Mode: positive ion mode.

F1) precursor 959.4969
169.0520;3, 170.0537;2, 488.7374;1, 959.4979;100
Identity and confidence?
Tentative composition C49H76NaO17+. Another ion of the same compound would help confirm this. tR 417 s.

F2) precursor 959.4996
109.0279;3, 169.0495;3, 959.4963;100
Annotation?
Ion C49H76NaO17+, likely [M+Na]+ of C49H76O17; structure open. Another ion of the same compound would help confirm this. Confidence 0.85. tR 419 s.
Peaks:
- 109.0279: C6H5O2+
- 169.0495: C8H9O4+
- 959.4963: C49H76NaO17+ (precursor)

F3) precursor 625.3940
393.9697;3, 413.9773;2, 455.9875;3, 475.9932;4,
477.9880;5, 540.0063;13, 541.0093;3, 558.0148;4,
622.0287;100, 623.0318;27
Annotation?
Tentative composition C34H57O10+. The call may need more than this one scan. Much of the strong signal is not assigned to this ion. tR 424 s.

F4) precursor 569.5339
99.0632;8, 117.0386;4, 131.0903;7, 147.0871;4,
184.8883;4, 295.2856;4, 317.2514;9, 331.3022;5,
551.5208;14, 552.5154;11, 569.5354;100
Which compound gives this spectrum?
Reads as inorganic or metal-containing ion. A better scan would help confirm this. Confidence 0.78. tR 519 s.

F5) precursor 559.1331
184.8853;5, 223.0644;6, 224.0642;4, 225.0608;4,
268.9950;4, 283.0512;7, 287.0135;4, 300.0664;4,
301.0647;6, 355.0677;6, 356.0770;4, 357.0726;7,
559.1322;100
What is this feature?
Reads as siloxane background ion. A better scan would help confirm this. Confidence 0.93. tR 522 s.

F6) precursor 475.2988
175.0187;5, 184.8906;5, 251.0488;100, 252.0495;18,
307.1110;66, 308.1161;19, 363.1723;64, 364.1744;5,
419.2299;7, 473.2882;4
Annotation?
Ion C28H44O4P+, likely [M+H]+ of C28H43O4P; structure open. tR 535 s.

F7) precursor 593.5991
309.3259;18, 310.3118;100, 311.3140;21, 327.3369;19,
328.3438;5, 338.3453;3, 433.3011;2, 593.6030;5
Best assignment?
[M+H]+ of C38H76N2O2; probably CCCCCCCCCCCCCCCCCC(=O)NCCNC(=O)CCCCCCCCCCCCCCCCC or a near isomer. Class: Fatty Acyls. Confidence 0.75. tR 599 s.
Candidates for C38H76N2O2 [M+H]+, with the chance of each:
- CCCCCCCCCCCCCCCCCC(=O)NCCNC(=O)CCCCCCCCCCCCCCCCC, p=75%
- none of these, p=25%
Peaks:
- 309.3259: C20H41N2+
- 310.3118: C20H40NO+
- 327.3369: C20H43N2O+
- 593.6030: C38H77N2O2+ (precursor)

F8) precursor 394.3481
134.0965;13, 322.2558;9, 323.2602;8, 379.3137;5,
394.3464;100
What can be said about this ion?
[M+H]+ of C28H43N; best candidate, uncertain: DODPA, CC(C)(C)CC(C)(C)c1ccc(Nc2ccc(C(C)(C)CC(C)(C)C)cc2)cc1. Class: Benzene and substituted derivatives. Confidence 0.53. tR 607 s.
Candidates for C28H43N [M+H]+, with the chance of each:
- DODPA, CC(C)(C)CC(C)(C)c1ccc(Nc2ccc(C(C)(C)CC(C)(C)C)cc2)cc1, p=53%
- CCCCCC(C)(C)c1ccc(Nc2ccc(C(C)(C)CCCCC)cc2)cc1, p=11%
- CCCC(C)C(C)(C)c1ccc(Nc2ccc(C(C)(C)C(C)CCC)cc2)cc1, p=3%
- none of these, p=33%
Peaks:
- 134.0965: C9H12N+
- 323.2602: C23H33N+•
- 394.3464: C28H44N+ (precursor)

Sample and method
Source: Acinonyx jubatus
Acquired on: maXis
Preparation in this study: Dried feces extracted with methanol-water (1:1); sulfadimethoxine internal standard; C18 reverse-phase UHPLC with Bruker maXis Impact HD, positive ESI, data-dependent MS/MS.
This injection: treatment: diet change to new meat diet; material: feces; method: C18 positive ESI maXis; time: Day 11; health: healthy
Dataset: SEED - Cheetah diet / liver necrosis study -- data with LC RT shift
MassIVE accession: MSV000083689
